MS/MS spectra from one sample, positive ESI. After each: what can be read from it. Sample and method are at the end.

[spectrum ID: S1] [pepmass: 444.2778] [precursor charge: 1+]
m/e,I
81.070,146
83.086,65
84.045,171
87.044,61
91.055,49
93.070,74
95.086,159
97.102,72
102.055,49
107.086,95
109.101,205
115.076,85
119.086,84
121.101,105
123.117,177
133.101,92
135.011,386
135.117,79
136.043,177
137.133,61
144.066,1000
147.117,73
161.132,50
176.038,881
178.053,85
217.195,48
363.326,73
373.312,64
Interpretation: Fragments with one fitting formula: 161.132 C12H17+, 147.117 C11H15+, 144.066 C6H10NO3+, 137.133 C10H17+, 135.117 C10H15+, 133.101 C10H13+, 123.117 C9H15+, 121.101 C9H13+, 119.086 C9H11+, 115.076 C6H11O2+, 109.101 C8H13+, 107.086 C8H11+, 97.102 C7H13+, 95.086 C7H11+, 93.070 C7H9+, 87.044 C4H7O2+, 84.045 C4H6NO+, 83.086 C6H11+, 81.070 C6H9+. Commonly read as 84.045 (glutamate or glutamine fragment), though other structures fit. Observed at 10.7 min.

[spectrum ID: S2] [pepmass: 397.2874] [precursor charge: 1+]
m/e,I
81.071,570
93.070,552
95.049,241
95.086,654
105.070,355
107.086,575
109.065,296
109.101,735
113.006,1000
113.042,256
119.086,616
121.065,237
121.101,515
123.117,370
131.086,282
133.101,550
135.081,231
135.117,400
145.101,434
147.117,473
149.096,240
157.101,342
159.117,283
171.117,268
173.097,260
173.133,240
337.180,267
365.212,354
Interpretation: Fragments with one fitting formula: 173.133 C13H17+, 171.117 C13H15+, 159.117 C12H15+, 149.096 C10H13O+, 147.117 C11H15+, 145.101 C11H13+, 135.117 C10H15+, 135.081 C9H11O+, 133.101 C10H13+, 131.086 C10H11+, 123.117 C9H15+, 121.101 C9H13+, 121.065 C8H9O+, 119.086 C9H11+, 109.101 C8H13+, 109.065 C7H9O+, 107.086 C8H11+, 105.070 C8H9+, 95.086 C7H11+, 95.049 C6H7O+, 93.070 C7H9+, 81.071 C6H9+. Observed at 10.7 min.

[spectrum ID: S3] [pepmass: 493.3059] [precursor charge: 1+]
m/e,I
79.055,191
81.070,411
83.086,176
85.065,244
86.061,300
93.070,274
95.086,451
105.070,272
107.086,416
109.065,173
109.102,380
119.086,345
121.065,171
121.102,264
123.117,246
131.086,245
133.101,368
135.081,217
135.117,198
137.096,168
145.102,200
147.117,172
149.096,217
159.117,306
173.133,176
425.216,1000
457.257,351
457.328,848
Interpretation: Fragments with one fitting formula: 173.133 C13H17+, 159.117 C12H15+, 149.096 C10H13O+, 147.117 C11H15+, 145.102 C11H13+, 137.096 C9H13O+, 135.117 C10H15+, 135.081 C9H11O+, 133.101 C10H13+, 131.086 C10H11+, 123.117 C9H15+, 121.102 C9H13+, 121.065 C8H9O+, 119.086 C9H11+, 109.102 C8H13+, 109.065 C7H9O+, 107.086 C8H11+, 105.070 C8H9+, 95.086 C7H11+, 93.070 C7H9+, 86.061 C4H8NO+, 85.065 C5H9O+, 83.086 C6H11+, 81.070 C6H9+, 79.055 C6H7+. Observed at 10.8 min.

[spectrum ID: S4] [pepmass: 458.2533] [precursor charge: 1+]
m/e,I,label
81.070,262,C6H9+
83.086,150,C6H11+
93.070,238,C7H9+
95.086,393,C7H11+
105.070,184,C8H9+
107.086,306,C8H11+
109.102,491,C8H13+
119.086,235,C9H11+
121.065,155,C8H9O+
121.102,252,C9H13+
123.117,232,C9H15+
131.086,128,C10H11+
133.101,278,C10H13+
135.080,189,C9H11O+
135.117,232,C10H15+
145.101,121,C11H13+
147.117,145,C11H15+
149.133,207,C11H17+
163.148,135,C12H19+
173.133,123,C13H17+
191.179,270,C14H23+
205.195,131,
208.024,435,C9H6NO5+
222.040,1000,C10H8NO5+
236.055,132,C11H10NO5+
426.227,849,
440.241,192,
458.251,389,C26H36NO6+ precursor
Interpretation: Tentative composition C26H36NO6+. Estimated probability 0.75. Observed at 10.8 min.

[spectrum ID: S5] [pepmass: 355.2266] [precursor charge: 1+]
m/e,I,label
79.055,183,C6H7+
81.070,207,C6H9+
93.070,204,C7H9+
95.086,249,C7H11+
105.070,235,C8H9+
107.086,228,C8H11+
109.102,187,C8H13+
119.086,231,C9H11+
121.101,168,C9H13+
131.086,208,C10H11+
133.065,139,C9H9O+
133.102,225,C10H13+
135.081,142,C9H11O+
143.085,167,C11H11+
145.101,193,C11H13+
147.117,175,C11H15+
157.101,156,C12H13+
171.117,143,C13H15+
183.116,175,C14H15+
187.112,150,C13H15O+
197.133,169,C15H17+
213.127,139,
239.143,167,
281.190,455,C20H25O+
295.169,144,C20H23O2+
295.205,224,
323.200,1000,
355.228,815,C23H31O3+ precursor
Interpretation: Composition C23H31O3+; not identified further. Estimated probability 1.00. Observed at 10.8 min.

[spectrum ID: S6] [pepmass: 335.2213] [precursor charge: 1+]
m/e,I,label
81.070,53,C6H9+
85.065,42,C5H9O+
95.086,61,C7H11+
107.086,35,
109.102,52,C8H13+
119.086,40,
121.101,35,
133.101,40,C10H13+
135.081,31,
137.060,44,C8H9O2+
145.101,46,C11H13+
147.117,33,
179.107,31,
205.122,77,C13H17O2+
219.138,1000,C14H19O2+
247.169,116,
303.196,118,C19H27O3+
335.223,35,C20H31O4+ precursor
Interpretation: Ion C20H31O4+, likely [M+H]+ of C20H30O4; structure open. Estimated probability 0.84. Observed at 10.8 min.

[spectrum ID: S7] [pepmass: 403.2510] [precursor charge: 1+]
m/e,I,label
79.055,197,C6H7+
81.070,880,C6H9+
83.086,456,C6H11+
91.055,294,C7H7+
93.070,316,C7H9+
95.086,935,C7H11+
97.102,426,C7H13+
105.070,246,C8H9+
107.086,312,C8H11+
109.102,621,C8H13+
111.117,170,C8H15+
113.096,179,C7H13O+
119.016,363,C4H7O2S+
119.086,405,C9H11+
121.101,375,C9H13+
123.117,309,C9H15+
129.018,228,C5H5O4+
133.101,602,C10H13+
135.117,396,C10H15+
137.096,172,C9H13O+
137.133,193,C10H17+
147.117,477,C11H15+
151.148,206,C11H19+
161.132,366,C12H17+
175.148,176,C13H19+
217.195,1000,C16H25+
235.206,526,C16H27O+
271.227,208,C16H31O3+
Interpretation: Tentative composition C21H39O5S+. This ion alone may not settle the call. Estimated probability 0.59. Observed at 10.8 min.

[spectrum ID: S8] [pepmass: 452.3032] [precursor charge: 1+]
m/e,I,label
81.070,385,C6H9+
83.086,224,C6H11+
85.102,96,C6H13+
93.070,137,C7H9+
95.086,443,C7H11+
97.102,261,C7H13+
105.070,115,C8H9+
107.086,175,C8H11+
109.101,313,C8H13+
111.117,135,C8H15+
113.096,109,C7H13O+
119.016,230,C4H7O2S+
119.086,205,C9H11+
121.101,275,C9H13+
123.117,200,C9H15+
133.101,316,C10H13+
135.117,235,C10H15+
137.096,117,C9H13O+
137.132,146,C10H17+
147.117,263,C11H15+
151.112,103,C10H15O+
151.148,150,C11H19+
161.132,237,C12H17+
217.195,1000,C16H25+
235.206,921,C16H27O+
267.231,237,
271.227,447,C16H31O3+
403.251,331,
Interpretation: Ion C22H46NO6S+, likely [M+NH4]+ of C22H42O6S; structure open. Estimated probability 0.88. Observed at 10.8 min.

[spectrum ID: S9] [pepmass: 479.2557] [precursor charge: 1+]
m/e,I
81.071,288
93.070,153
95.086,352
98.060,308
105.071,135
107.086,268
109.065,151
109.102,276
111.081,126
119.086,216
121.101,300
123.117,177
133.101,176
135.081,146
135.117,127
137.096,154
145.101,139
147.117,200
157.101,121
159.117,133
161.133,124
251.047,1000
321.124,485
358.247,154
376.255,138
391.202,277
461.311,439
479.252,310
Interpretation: Fragments with one fitting formula: 161.133 C12H17+, 159.117 C12H15+, 157.101 C12H13+, 147.117 C11H15+, 145.101 C11H13+, 137.096 C9H13O+, 135.117 C10H15+, 135.081 C9H11O+, 133.101 C10H13+, 123.117 C9H15+, 121.101 C9H13+, 119.086 C9H11+, 111.081 C7H11O+, 109.102 C8H13+, 109.065 C7H9O+, 107.086 C8H11+, 105.071 C8H9+, 98.060 C5H8NO+, 95.086 C7H11+, 93.070 C7H9+, 81.071 C6H9+. Observed at 10.8 min.

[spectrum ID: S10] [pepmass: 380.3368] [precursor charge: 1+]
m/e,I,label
85.102,105,C6H13+
89.060,1000,
95.086,37,
107.071,77,C4H11O3+
107.086,32,
109.101,34,
133.086,525,
151.096,100,C6H15O4+
177.113,99,
195.123,845,C8H19O5+
221.153,36,
331.226,45,
363.311,138,C20H43O5+
Interpretation: Likely 3,6,9,12-Tetraoxatetracosan-1-ol, CCCCCCCCCCCCOCCOCCOCCOCCO or a close isomer (C20H42O5, [M+NH4]+). Likely class: Organooxygen compounds. Estimated probability 0.80. Observed at 10.9 min.
Possible structures for C20H42O5 [M+NH4]+ (probability): 3,6,9,12-Tetraoxatetracosan-1-ol, CCCCCCCCCCCCOCCOCCOCCOCCO (80%); 2-[2-[2-[2-(3-methylundecoxy)ethoxy]ethoxy]ethoxy]ethanol, CCCCCCCCC(C)CCOCCOCCOCCOCCO (6%); something else (14%)

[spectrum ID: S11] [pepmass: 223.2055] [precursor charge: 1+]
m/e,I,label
81.071,22,C6H9+
91.950,34,
93.070,55,C7H9+
95.086,60,C7H11+
97.065,59,C6H9O+
105.070,28,C8H9+
107.086,78,C8H11+
109.101,53,C8H13+
111.081,64,C7H11O+
117.069,29,
119.086,31,C9H11+
121.101,54,C9H13+
125.096,160,C8H13O+
135.117,54,C10H15+
145.101,43,
149.023,489,
149.096,32,
149.133,29,C11H17+
153.127,79,C10H17O+
163.112,90,
168.215,24,
223.206,1000,C15H27O+ precursor
Interpretation: Ion C15H27O+, likely [M+H]+ of C15H26O; structure open. Estimated probability 0.94. Observed at 10.9 min.

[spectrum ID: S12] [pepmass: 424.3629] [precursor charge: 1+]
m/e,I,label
85.102,169,C6H13+
89.060,1000,
97.102,40,
133.086,514,
151.096,38,
177.112,90,
239.149,164,C10H23O6+
257.247,43,
407.336,187,
Interpretation: Likely Laureth-5, CCCCCCCCCCCCOCCOCCOCCOCCOCCO or a close isomer (C22H46O6, [M+NH4]+). Likely class: Organooxygen compounds. Estimated probability 0.82. Observed at 10.9 min.
Possible structures for C22H46O6 [M+NH4]+ (probability): Laureth-5, CCCCCCCCCCCCOCCOCCOCCOCCOCCO (82%); something else (18%)

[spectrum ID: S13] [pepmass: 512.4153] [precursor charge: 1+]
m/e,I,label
81.070,82,C6H9+
85.102,173,C6H13+
87.045,80,C4H7O2+
89.060,1000,C4H9O2+
93.070,57,C7H9+
95.050,52,C6H7O+
95.086,124,C7H11+
97.102,73,C7H13+
102.055,65,
105.070,55,C8H9+
107.086,88,C8H11+
109.065,48,C7H9O+
109.102,117,C8H13+
117.091,54,C6H13O2+
119.086,62,C9H11+
121.101,79,C9H13+
123.117,51,C9H15+
133.086,584,C6H13O3+
135.117,56,C10H15+
147.117,52,C11H15+
157.101,50,C12H13+
159.117,45,C12H15+
177.112,139,C8H17O4+
257.247,91,
301.273,51,
327.201,105,
445.333,53,
495.388,157,
Interpretation: [M+NH4]+ of C26H54O8; a weak lead is Dodecylheptaglycol, CCCCCCCCCCCCOCCOCCOCCOCCOCCOCCOCCO or something close to it. Likely class: Organooxygen compounds. Estimated probability 0.65. Observed at 10.9 min.
Possible structures for C26H54O8 [M+NH4]+ (probability): Dodecylheptaglycol, CCCCCCCCCCCCOCCOCCOCCOCCOCCOCCOCCO (65%); something else (35%)

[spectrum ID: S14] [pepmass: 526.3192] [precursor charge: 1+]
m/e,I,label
79.055,387,C6H7+
81.070,661,C6H9+
89.060,601,
91.055,507,C7H7+
93.070,475,C7H9+
95.086,351,C7H11+
105.070,386,C8H9+
107.086,329,C8H11+
109.101,211,C8H13+
117.055,381,C5H9O3+
117.070,443,C9H9+
119.016,1000,C4H7O2S+
119.086,415,C9H11+
121.101,287,C9H13+
129.070,346,C10H9+
131.086,483,C10H11+
133.086,300,
133.101,395,C10H13+
143.086,379,C11H11+
145.101,334,C11H13+
157.101,296,C12H13+
159.117,305,C12H15+
161.133,205,C12H17+
169.101,224,C13H13+
171.117,285,C13H15+
173.133,204,C13H17+
185.132,215,C14H17+
477.268,320,C27H41O5S+
Interpretation: Tentative composition C28H48NO6S+. Estimated probability 0.87. Observed at 10.9 min.

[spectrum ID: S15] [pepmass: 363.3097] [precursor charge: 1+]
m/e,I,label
85.102,146,C6H13+
89.060,1000,
107.071,60,C4H11O3+
133.086,392,
151.097,59,C6H15O4+
177.112,56,
195.123,204,C8H19O5+
363.310,56,C20H43O5+ precursor
Interpretation: [M+H]+ of C20H42O5; a weak lead is 3,6,9,12-Tetraoxatetracosan-1-ol, CCCCCCCCCCCCOCCOCCOCCOCCO or something close to it. Estimated probability 0.58. Observed at 10.9 min.
Possible structures for C20H42O5 [M+H]+ (probability): 3,6,9,12-Tetraoxatetracosan-1-ol, CCCCCCCCCCCCOCCOCCOCCOCCO (30%); 2-[2-[2-[2-(3-methylundecoxy)ethoxy]ethoxy]ethoxy]ethanol, CCCCCCCCC(C)CCOCCOCCOCCOCCO (3%); something else (67%)

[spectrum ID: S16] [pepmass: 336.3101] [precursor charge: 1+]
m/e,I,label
85.102,158,C6H13+
89.060,1000,
107.071,57,C4H11O3+
133.086,309,
151.096,667,C6H15O4+
319.284,185,
Interpretation: Likely Triethylene Glycol Monododecyl Ether, CCCCCCCCCCCCOCCOCCOCCO or a close isomer (C18H38O4, [M+NH4]+). Likely class: Organooxygen compounds. Estimated probability 0.72. Observed at 10.9 min.
Possible structures for C18H38O4 [M+NH4]+ (probability): Triethylene Glycol Monododecyl Ether, CCCCCCCCCCCCOCCOCCOCCO (72%); 2-[2-[2-(10-methylundecoxy)ethoxy]ethoxy]ethanol, CC(C)CCCCCCCCCOCCOCCOCCO (6%); 2-[2-[2-(3-methylundecoxy)ethoxy]ethoxy]ethanol, CCCCCCCCC(C)CCOCCOCCOCCO (5%); 2-[2-[2-(9-methylundecoxy)ethoxy]ethoxy]ethanol, CCC(C)CCCCCCCCOCCOCCOCCO (4%); 2-[2-[2-(5-methylundecoxy)ethoxy]ethoxy]ethanol, CCCCCCC(C)CCCCOCCOCCOCCO (3%); something else (10%)

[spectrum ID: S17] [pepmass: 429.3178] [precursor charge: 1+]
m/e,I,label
81.070,194,C6H9+
93.070,144,C7H9+
95.086,225,C7H11+
105.070,119,C8H9+
107.086,169,C8H11+
109.102,226,C8H13+
119.086,197,C9H11+
121.101,153,C9H13+
133.101,223,C10H13+
145.101,137,C11H13+
147.116,139,C11H15+
157.101,139,C12H13+
159.117,119,C12H15+
171.117,134,C13H15+
185.133,105,C14H17+
199.148,138,C15H19+
211.148,142,
213.164,154,C16H21+
223.149,130,
227.143,146,
269.154,143,
333.221,169,
351.232,142,
361.216,192,
379.227,232,
397.238,174,
411.251,643,
429.318,1000,C22H46NaO6+ precursor
Interpretation: Composition C22H46NaO6+; not identified further. Likely class: Organooxygen compounds. This ion alone may not settle the call. Estimated probability 0.95. Observed at 10.9 min.

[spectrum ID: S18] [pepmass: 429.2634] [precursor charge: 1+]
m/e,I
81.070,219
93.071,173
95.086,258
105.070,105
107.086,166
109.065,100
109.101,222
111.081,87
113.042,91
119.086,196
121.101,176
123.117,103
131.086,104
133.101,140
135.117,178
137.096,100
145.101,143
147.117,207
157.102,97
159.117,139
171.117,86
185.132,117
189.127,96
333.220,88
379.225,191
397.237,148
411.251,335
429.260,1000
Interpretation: Fragments with one fitting formula: 159.117 C12H15+, 157.102 C12H13+, 147.117 C11H15+, 145.101 C11H13+, 137.096 C9H13O+, 135.117 C10H15+, 133.101 C10H13+, 131.086 C10H11+, 123.117 C9H15+, 121.101 C9H13+, 119.086 C9H11+, 111.081 C7H11O+, 109.101 C8H13+, 109.065 C7H9O+, 107.086 C8H11+, 105.070 C8H9+, 95.086 C7H11+, 93.071 C7H9+, 81.070 C6H9+. Observed at 10.9 min.

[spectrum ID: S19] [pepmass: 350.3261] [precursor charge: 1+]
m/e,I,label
85.102,262,C6H13+
89.060,778,
107.071,45,C4H11O3+
117.055,38,
133.086,195,
151.096,1000,C6H15O4+
333.303,80,
Interpretation: [M+NH4]+ of C19H40O4; a weak lead is 2-[2-(2-tridecoxyethoxy)ethoxy]ethanol, CCCCCCCCCCCCCOCCOCCOCCO or something close to it. Likely class: Organooxygen compounds. Estimated probability 0.56. Observed at 10.9 min.
Possible structures for C19H40O4 [M+NH4]+ (probability): 2-[2-(2-tridecoxyethoxy)ethoxy]ethanol, CCCCCCCCCCCCCOCCOCCOCCO (56%); something else (44%)

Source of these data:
Source given for the study: environmental samples
Acquired on: Q Exactive
Preparation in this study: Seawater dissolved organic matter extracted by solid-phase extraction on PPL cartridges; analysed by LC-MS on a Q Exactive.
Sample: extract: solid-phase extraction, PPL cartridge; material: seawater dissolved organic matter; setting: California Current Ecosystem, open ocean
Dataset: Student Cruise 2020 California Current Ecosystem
